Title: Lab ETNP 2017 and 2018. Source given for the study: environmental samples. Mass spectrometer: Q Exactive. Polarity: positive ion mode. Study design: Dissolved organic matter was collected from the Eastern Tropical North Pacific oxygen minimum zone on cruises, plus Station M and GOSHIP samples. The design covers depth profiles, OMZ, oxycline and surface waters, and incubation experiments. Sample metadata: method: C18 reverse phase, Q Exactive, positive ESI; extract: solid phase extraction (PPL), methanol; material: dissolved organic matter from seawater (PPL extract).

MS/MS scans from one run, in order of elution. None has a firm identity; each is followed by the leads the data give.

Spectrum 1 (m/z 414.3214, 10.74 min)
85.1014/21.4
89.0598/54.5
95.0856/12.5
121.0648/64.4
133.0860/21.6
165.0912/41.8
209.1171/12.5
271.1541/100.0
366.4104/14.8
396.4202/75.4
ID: [M+NH4]+ of C23H40O5; a weak lead is nonoxynol 4, CCCCCCCCCc1ccc(OCCOCCOCCOCCO)cc1 or something close to it.
Peak formulas, by exact mass: 85.1014 C6H13+ | 95.0856 C7H11+ | 121.0648 C8H9O+ | 165.0912 C10H13O2+ | 209.1171 C12H17O3+ | 271.1541 C14H23O5+
Candidates for C23H40O5 [M+NH4]+, with the chance of each: nonoxynol 4, CCCCCCCCCc1ccc(OCCOCCOCCOCCO)cc1, p=0.07 | CCCCCCC(C)(C)c1ccc(OCCOCCOCCOCCO)cc1, p=0.05 | other, p=0.88

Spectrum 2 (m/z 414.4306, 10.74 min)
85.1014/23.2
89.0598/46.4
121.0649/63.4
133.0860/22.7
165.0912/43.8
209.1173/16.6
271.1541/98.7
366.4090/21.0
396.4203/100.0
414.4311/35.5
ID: Likely formula C26H55NO2 ([M+H]+, ion C26H56NO2+).

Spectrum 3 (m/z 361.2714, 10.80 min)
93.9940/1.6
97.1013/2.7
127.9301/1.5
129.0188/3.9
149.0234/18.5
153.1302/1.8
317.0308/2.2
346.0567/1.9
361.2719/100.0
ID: The ion is C21H38NaO3+. Another ion of the same compound would help confirm this.

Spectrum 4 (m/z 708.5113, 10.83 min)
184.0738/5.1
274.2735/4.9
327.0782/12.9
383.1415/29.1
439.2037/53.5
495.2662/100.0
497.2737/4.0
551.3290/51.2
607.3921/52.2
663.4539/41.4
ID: Losses from the precursor: C2H7N to 663.4539. Ranked ion formulas (unconfirmed): C44H71NO4P+ (score 0.14, explains 82%).

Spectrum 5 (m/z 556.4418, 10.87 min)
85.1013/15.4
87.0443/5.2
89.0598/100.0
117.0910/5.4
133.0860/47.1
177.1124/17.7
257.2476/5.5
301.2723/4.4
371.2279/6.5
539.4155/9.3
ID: [M+NH4]+ of C28H58O9; a weak lead is Octaethylene glycol monododecyl ether, CCCCCCCCCCCCOCCOCCOCCOCCOCCOCCOCCOCCO or something close to it.
Peak formulas, by exact mass: 85.1013 C6H13+ | 87.0443 C4H7O2+ | 89.0598 C4H9O2+ | 117.0910 C6H13O2+ | 133.0860 C6H13O3+ | 177.1124 C8H17O4+ | 257.2476 C16H33O2+ | 371.2279 C16H35O9+ | 539.4155 C28H59O9+ loss of NH3
Candidates for C28H58O9 [M+NH4]+, with the chance of each: Octaethylene glycol monododecyl ether, CCCCCCCCCCCCOCCOCCOCCOCCOCCOCCOCCOCCO, p=0.58 | other, p=0.42

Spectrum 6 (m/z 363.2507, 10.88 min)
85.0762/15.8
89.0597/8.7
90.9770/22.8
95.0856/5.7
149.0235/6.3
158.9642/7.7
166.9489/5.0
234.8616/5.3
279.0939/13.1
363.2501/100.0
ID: Best ion formula, uncertain: C20H36NaO4+. This scan alone may not settle the call.

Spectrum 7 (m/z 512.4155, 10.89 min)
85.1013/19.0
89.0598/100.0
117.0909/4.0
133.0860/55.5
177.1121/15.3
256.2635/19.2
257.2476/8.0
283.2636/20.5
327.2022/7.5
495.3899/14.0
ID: [M+NH4]+ of C26H54O8; a weak lead is Dodecylheptaglycol, CCCCCCCCCCCCOCCOCCOCCOCCOCCOCCOCCO or something close to it. Class: Organooxygen compounds.
Peak formulas, by exact mass: 85.1013 C6H13+ | 89.0598 C4H9O2+ | 117.0909 C6H13O2+ | 133.0860 C6H13O3+ | 177.1121 C8H17O4+ | 256.2635 C16H34NO+ | 257.2476 C16H33O2+ | 327.2022 C14H31O8+ | 495.3899 C26H55O8+ loss of NH3
Candidates for C26H54O8 [M+NH4]+, with the chance of each: Dodecylheptaglycol, CCCCCCCCCCCCOCCOCCOCCOCCOCCOCCOCCO, p=0.69 | other, p=0.31

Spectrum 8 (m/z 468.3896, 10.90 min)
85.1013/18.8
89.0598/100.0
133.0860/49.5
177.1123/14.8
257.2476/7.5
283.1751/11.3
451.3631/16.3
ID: Likely formula C24H50O7 ([M+NH4]+, ion C24H54NO7+).
Peak formulas, by exact mass: 85.1013 C6H13+ | 257.2476 C16H33O2+ | 283.1751 C12H27O7+ | 451.3631 C24H51O7+ loss of NH3
Candidates for C24H50O7 [M+NH4]+, with the chance of each: Hexaethylene glycol monododecyl ether, CCCCCCCCCCCCOCCOCCOCCOCCOCCOCCO, p=0.38 | CCCCCCCCCCC(C)OCCOCCOCCOCCOCCOCCO (in silico), p=0.05 | other, p=0.57
